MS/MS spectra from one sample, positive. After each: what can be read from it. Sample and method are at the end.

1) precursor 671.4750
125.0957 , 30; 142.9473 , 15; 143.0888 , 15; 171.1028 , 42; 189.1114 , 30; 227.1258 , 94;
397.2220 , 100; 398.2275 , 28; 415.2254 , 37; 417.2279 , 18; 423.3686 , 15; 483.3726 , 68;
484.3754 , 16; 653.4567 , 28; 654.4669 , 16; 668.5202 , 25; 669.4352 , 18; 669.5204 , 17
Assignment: Tentative composition C37H67O10+. This scan alone may not settle the call. Retention 488 s.

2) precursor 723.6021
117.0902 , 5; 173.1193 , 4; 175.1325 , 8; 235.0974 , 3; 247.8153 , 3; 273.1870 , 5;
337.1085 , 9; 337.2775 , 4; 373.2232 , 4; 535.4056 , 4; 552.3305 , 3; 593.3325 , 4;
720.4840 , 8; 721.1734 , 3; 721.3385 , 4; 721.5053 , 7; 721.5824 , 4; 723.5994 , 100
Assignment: Tentative composition C44H80N2NaO4+. Another ion of the same compound would help confirm this. Retention 489 s.

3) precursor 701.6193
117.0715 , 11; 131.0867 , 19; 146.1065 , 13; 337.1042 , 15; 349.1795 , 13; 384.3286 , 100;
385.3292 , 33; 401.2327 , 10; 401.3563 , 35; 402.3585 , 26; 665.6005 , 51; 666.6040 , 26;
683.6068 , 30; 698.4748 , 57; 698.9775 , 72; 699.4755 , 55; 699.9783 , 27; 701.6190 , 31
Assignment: The ion is C44H81N2O4+. This scan alone may not settle the call. Retention 489 s.

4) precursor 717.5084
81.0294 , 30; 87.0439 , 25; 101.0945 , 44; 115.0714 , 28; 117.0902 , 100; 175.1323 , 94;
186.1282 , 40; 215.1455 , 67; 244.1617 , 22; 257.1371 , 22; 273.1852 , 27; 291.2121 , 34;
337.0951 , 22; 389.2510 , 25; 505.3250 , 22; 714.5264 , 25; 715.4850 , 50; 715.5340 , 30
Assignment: Low-mass fragments fit 87.0439 C4H7O2+. Retention 491 s.

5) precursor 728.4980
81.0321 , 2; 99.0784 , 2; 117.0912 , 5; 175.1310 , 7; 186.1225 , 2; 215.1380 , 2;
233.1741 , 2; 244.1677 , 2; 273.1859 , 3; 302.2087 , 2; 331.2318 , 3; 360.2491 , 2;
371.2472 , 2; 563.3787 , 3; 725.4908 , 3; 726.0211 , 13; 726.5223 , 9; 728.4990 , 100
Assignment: Low-mass fragments fit 117.0912 C6H13O2+. Retention 493 s.

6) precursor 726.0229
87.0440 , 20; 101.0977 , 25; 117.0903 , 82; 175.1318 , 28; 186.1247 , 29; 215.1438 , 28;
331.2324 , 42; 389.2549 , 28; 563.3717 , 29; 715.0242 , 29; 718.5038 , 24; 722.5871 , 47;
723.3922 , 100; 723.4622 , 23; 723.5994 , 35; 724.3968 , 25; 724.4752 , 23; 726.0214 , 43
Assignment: Low-mass fragments fit 87.0440 C4H7O2+. Retention 493 s.

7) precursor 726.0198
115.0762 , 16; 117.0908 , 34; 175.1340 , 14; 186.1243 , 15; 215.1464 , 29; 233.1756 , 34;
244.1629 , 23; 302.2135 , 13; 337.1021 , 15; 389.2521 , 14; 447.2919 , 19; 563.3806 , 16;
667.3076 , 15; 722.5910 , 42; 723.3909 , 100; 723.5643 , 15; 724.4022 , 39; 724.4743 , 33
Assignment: Low-mass fragments fit 117.0908 C6H13O2+. Retention 495 s.

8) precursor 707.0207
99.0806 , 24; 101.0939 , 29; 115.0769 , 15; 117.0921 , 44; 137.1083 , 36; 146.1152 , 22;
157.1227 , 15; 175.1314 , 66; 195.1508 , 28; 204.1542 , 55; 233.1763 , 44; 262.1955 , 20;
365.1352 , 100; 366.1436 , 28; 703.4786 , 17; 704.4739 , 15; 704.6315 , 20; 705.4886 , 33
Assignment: Low-mass fragments fit 157.1227 C9H17O2+, 99.0806 C6H11O+. Retention 495 s.

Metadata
Species: Homo sapiens
Mass spectrometer: maXis
Preparation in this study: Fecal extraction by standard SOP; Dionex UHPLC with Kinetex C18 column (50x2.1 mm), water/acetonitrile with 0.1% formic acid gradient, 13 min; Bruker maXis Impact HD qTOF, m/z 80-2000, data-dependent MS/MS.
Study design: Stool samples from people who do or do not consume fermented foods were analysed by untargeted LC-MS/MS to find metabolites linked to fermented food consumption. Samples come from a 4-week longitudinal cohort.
Material: feces
Study: Danone fermentation study
